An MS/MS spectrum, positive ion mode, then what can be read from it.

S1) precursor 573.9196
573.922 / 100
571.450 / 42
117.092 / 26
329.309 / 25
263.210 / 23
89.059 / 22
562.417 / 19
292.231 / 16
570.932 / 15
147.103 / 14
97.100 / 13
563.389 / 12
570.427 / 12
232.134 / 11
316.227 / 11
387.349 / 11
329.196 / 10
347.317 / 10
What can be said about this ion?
Fragments with one fitting formula: 97.100 C7H13+, 89.059 C4H9O2+. Retention 10.0 min.

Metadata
Organism: Homo sapiens
Acquired on: maXis
Study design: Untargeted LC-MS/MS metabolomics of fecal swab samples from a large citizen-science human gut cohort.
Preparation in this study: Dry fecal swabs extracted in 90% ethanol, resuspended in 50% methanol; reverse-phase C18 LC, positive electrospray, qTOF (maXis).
Material: feces
Extract: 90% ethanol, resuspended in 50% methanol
Study: AmericanGut3K dataset
Keywords: Fecal
